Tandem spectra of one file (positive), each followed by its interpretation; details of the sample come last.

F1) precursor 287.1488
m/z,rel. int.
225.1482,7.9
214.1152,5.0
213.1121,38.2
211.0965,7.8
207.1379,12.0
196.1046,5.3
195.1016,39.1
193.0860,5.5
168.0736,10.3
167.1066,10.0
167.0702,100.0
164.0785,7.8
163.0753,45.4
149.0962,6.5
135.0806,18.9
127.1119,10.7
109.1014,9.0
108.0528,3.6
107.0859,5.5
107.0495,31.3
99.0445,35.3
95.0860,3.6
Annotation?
Likely formula C14H22O6 ([M+H]+, ion C14H23O6+). (p = 0.85). Retention time: 2.6 min.
Possible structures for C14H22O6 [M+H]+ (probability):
  COc1cc(CCCO)cc(OC)c1OC(CO)CO (0.14)
  something else (0.86)
Peak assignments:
  m/z 99.0445 C5H7O2+
  m/z 107.0495 C7H7O+
  m/z 107.0859 C8H11+
  m/z 109.1014 C8H13+
  m/z 127.1119 C8H15O+
  m/z 135.0806 C9H11O+
  m/z 149.0962 C10H13O+
  m/z 167.0702 C9H11O3+
  m/z 167.1066 C10H15O2+
  m/z 193.0860 C11H13O3+ (C3H10O3 lost)
  m/z 195.1016 C11H15O3+ (C3H8O3 lost)
  m/z 207.1379 C13H19O2+ (CH4O4 lost)
  m/z 211.0965 C11H15O4+ (C3H8O2 lost)
  m/z 213.1121 C11H17O4+ (C3H6O2 lost)
  m/z 225.1482 C13H21O3+ (CH2O3 lost)

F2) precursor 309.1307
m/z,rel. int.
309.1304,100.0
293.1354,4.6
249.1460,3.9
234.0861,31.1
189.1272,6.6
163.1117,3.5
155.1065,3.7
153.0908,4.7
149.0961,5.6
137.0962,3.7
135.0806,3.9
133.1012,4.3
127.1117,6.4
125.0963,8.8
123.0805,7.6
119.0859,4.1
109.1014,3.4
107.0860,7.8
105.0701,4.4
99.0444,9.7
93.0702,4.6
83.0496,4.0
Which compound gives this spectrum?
Ion formula probably C14H22NaO6+. (p = 0.55). Retention time: 2.6 min.
Peak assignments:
  m/z 83.0496 C5H7O+
  m/z 93.0702 C7H9+
  m/z 99.0444 C5H7O2+
  m/z 105.0701 C8H9+
  m/z 107.0860 C8H11+
  m/z 109.1014 C8H13+
  m/z 119.0859 C9H11+
  m/z 123.0805 C8H11O+
  m/z 125.0963 C8H13O+
  m/z 127.1117 C8H15O+
  m/z 133.1012 C10H13+
  m/z 135.0806 C9H11O+
  m/z 137.0962 C9H13O+
  m/z 149.0961 C10H13O+
  m/z 153.0908 C9H13O2+
  m/z 155.1065 C9H15O2+
  m/z 163.1117 C11H15O+
  m/z 189.1272 C13H17O+
  m/z 234.0861 C11H15NaO4+•
  m/z 309.1304 C14H22NaO6+ precursor

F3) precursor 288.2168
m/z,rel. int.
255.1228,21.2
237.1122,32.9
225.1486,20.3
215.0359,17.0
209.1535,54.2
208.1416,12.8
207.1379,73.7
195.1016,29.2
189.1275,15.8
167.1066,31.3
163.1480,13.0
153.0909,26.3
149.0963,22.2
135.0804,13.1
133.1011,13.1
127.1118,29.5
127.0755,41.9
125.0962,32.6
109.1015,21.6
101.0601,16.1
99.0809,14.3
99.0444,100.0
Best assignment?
Likely formula C15H26O4 ([M+NH4]+, ion C15H30NO4+). (p = 0.80). Retention time: 2.6 min.
Peak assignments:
  m/z 99.0444 C5H7O2+
  m/z 99.0809 C6H11O+
  m/z 101.0601 C5H9O2+
  m/z 109.1015 C8H13+
  m/z 125.0962 C8H13O+
  m/z 127.0755 C7H11O2+
  m/z 127.1118 C8H15O+
  m/z 133.1011 C10H13+
  m/z 135.0804 C9H11O+
  m/z 149.0963 C10H13O+
  m/z 153.0909 C9H13O2+
  m/z 163.1480 C12H19+
  m/z 189.1275 C13H17O+ (C2H13NO3 lost)
  m/z 207.1379 C13H19O2+ (C2H11NO2 lost)
  m/z 209.1535 C13H21O2+ (C2H9NO2 lost)
  m/z 225.1486 C13H21O3+ (C2H9NO lost)

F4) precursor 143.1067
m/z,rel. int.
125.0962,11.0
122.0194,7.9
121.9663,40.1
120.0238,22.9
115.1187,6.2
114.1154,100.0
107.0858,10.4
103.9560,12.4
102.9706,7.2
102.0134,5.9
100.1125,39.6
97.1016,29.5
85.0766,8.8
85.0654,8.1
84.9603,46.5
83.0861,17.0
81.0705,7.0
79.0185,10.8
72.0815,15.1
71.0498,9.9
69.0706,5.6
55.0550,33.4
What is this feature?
Composition C8H15O2+; not identified further. Possibly formed in the source. Some main peaks are unassigned, so the spectrum may be mixed. Retention time: 2.6 min.

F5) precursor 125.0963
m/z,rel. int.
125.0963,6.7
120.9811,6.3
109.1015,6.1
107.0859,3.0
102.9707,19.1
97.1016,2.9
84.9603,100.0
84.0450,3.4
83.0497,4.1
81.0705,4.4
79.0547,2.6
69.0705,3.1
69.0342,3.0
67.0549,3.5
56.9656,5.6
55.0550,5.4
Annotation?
Ion formula probably C8H13O+. Possibly formed in the source. Some main peaks are unassigned, so the spectrum may be mixed. Retention time: 2.6 min.

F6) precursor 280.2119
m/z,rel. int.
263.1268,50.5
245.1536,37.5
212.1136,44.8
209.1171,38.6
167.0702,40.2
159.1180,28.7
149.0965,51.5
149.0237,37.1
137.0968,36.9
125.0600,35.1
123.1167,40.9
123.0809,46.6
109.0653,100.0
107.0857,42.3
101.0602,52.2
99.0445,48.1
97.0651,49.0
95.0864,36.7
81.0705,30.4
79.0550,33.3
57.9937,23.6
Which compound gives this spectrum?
Ion formula probably C13H30NO5+. This ion alone may not settle the call. (p = 0.89). Retention time: 2.6 min.
Peak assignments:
  m/z 79.0550 C6H7+
  m/z 81.0705 C6H9+
  m/z 95.0864 C7H11+
  m/z 97.0651 C6H9O+
  m/z 99.0445 C5H7O2+
  m/z 101.0602 C5H9O2+
  m/z 107.0857 C8H11+
  m/z 109.0653 C7H9O+
  m/z 123.0809 C8H11O+
  m/z 123.1167 C9H15+
  m/z 125.0600 C7H9O2+
  m/z 137.0968 C9H13O+
  m/z 149.0965 C10H13O+

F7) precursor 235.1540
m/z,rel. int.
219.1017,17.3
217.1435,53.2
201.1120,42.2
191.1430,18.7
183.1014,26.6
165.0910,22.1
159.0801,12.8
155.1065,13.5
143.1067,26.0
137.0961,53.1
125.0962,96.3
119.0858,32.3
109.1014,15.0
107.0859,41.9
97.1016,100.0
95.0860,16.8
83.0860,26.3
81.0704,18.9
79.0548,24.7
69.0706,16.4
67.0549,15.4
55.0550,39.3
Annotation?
Tentatively the lipid MG 8:0;O (C11H22O5, [M+H]+). (p = 0.80). Retention time: 2.6 min.
Peak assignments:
  m/z 55.0550 C4H7+
  m/z 67.0549 C5H7+
  m/z 69.0706 C5H9+
  m/z 79.0548 C6H7+
  m/z 81.0704 C6H9+
  m/z 83.0860 C6H11+
  m/z 95.0860 C7H11+
  m/z 97.1016 C7H13+
  m/z 107.0859 C8H11+
  m/z 109.1014 C8H13+
  m/z 119.0858 C9H11+
  m/z 125.0962 C8H13O+
  m/z 137.0961 C9H13O+ (C2H10O4 lost)
  m/z 143.1067 C8H15O2+ (C3H8O3 lost)
  m/z 155.1065 C9H15O2+ (C2H8O3 lost)
  m/z 165.0910 C10H13O2+ (CH10O3 lost)
  m/z 183.1014 C10H15O3+ (CH8O2 lost)
  m/z 201.1120 C10H17O4+ (CH6O lost)
  m/z 217.1435 C11H21O4+ (H2O lost)

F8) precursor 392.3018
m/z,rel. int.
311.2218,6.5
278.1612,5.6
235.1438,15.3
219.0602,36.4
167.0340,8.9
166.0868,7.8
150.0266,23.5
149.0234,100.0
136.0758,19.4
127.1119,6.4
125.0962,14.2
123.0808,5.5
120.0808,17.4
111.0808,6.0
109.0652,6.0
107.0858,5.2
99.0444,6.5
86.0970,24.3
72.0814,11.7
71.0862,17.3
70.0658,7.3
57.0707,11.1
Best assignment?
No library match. No confident formula. Fragments with one fitting formula: 166.0868 C9H12NO2+, 149.0234 C8H5O3+, 136.0758 C8H10NO+, 127.1119 C8H15O+, 125.0962 C8H13O+, 123.0808 C8H11O+, 120.0808 C8H10N+, 111.0808 C7H11O+, 109.0652 C7H9O+, 107.0858 C8H11+, 99.0444 C5H7O2+, 86.0970 C5H12N+. Retention time: 2.7 min.

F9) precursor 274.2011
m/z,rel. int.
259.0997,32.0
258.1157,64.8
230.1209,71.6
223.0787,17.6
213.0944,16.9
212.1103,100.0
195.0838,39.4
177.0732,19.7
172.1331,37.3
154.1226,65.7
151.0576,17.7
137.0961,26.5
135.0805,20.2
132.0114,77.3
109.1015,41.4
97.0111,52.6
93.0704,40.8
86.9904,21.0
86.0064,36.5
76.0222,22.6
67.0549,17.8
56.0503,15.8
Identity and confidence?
Ion formula probably C14H28NO4+. This scan alone may not settle the call. Some main peaks are unassigned, so the spectrum may be mixed. Retention time: 2.7 min.

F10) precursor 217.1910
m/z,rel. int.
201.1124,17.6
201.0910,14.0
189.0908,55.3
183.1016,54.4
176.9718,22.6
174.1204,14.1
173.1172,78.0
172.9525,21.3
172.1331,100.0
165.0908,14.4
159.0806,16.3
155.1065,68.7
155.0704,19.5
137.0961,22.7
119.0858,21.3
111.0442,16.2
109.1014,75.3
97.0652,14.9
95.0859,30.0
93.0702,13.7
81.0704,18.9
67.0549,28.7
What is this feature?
The ion at 109.1014 would be the monomer if this is a proton-bound dimer. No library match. No confident formula. Losses from the precursor: C2H7N to 172.1331. Fragments with one fitting formula: 172.1331 C9H18NO2+, 109.1014 C8H13+. Retention time: 2.7 min.

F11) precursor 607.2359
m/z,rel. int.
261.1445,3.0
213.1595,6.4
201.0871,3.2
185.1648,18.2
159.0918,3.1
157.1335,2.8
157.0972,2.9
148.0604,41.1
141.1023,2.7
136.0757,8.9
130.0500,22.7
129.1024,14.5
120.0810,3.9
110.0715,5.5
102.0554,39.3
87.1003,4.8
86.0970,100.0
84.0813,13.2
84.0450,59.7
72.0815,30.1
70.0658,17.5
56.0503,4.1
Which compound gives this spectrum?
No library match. No confident formula. Fragments with one fitting formula: 136.0757 C8H10NO+, 130.0500 C5H8NO3+, 129.1024 C6H13N2O+, 110.0715 C5H8N3+, 102.0554 C4H8NO2+, 86.0970 C5H12N+, 84.0813 C5H10N+, 84.0450 C4H6NO+. Retention time: 2.7 min.

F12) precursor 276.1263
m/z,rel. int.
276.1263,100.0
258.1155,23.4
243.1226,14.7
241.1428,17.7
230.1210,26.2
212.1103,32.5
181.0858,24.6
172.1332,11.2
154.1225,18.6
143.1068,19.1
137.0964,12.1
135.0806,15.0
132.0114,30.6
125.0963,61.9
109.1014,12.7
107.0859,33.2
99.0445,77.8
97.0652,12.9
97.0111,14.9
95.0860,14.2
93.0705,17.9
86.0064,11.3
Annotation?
Tentatively 2-(7-carboxyheptyl)-1,3-thiazolidine-4-carboxylic acid, O=C(O)CCCCCCCC1NC(C(=O)O)CS1 (C12H21NO4S, [M+H]+). Likely class: Carboxylic acids and derivatives. (p = 0.55). Retention time: 2.7 min.
Possible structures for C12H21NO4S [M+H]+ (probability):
  2-(7-carboxyheptyl)-1,3-thiazolidine-4-carboxylic acid, O=C(O)CCCCCCCC1NC(C(=O)O)CS1 (0.55)
  something else (0.45)
Peak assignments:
  m/z 86.0064 C3H4NS+
  m/z 93.0705 C7H9+
  m/z 95.0860 C7H11+
  m/z 97.0111 C5H5S+
  m/z 97.0652 C6H9O+
  m/z 99.0445 C5H7O2+
  m/z 107.0859 C8H11+
  m/z 109.1014 C8H13+
  m/z 125.0963 C8H13O+
  m/z 132.0114 C4H6NO2S+
  m/z 135.0806 C9H11O+
  m/z 137.0964 C9H13O+
  m/z 143.1068 C8H15O2+
  m/z 154.1225 C9H16NO+
  m/z 172.1332 C9H18NO2+
  m/z 181.0858 C10H13O3+ (C2H9NOS lost)
  m/z 212.1103 C11H18NOS+ (CH2O2 + H2O lost)
  m/z 230.1210 C11H20NO2S+ (CH2O2 lost)
  m/z 258.1155 C12H20NO3S+ (H2O lost)
  m/z 276.1263 C12H22NO4S+ precursor

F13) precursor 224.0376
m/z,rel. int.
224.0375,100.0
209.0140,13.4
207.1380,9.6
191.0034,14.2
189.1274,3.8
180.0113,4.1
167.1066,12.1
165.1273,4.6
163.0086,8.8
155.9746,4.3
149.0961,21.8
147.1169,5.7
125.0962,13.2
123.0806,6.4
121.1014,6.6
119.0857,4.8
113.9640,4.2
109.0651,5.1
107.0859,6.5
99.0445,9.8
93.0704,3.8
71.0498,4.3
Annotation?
Composition C10H10NO3S+; not identified further. This scan alone may not settle the call. Retention time: 2.7 min.

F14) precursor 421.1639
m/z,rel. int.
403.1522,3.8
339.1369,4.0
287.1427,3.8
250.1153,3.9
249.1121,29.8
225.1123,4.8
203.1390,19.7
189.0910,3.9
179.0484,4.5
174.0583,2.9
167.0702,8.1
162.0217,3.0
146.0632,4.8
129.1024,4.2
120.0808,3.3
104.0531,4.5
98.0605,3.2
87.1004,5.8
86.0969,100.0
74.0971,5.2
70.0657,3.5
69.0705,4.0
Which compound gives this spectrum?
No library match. Tentative formulas, best first: C17H29N2O8S+ (score 0.39, explains 77%). Fragments with one fitting formula: 86.0969 C5H12N+, 74.0971 C4H12N+. Retention time: 2.8 min.

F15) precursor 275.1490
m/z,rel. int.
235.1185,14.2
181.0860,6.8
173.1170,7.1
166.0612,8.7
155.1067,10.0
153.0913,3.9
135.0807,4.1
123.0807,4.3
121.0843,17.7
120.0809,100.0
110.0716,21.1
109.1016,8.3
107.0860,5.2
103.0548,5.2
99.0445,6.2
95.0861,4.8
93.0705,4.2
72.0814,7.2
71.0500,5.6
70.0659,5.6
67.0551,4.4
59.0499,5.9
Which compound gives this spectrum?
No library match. No confident formula. Fragments with one fitting formula: 166.0612 C7H8N3O2+, 155.1067 C9H15O2+, 120.0809 C8H10N+, 110.0716 C5H8N3+, 109.1016 C8H13+, 107.0860 C8H11+, 103.0548 C8H7+, 99.0445 C5H7O2+, 72.0814 C4H10N+. Retention time: 2.8 min.

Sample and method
Organism: Homo sapiens
Mass spectrometer: Q Exactive
Study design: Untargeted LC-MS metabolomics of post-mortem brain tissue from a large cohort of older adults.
Material: brain tissue
Study: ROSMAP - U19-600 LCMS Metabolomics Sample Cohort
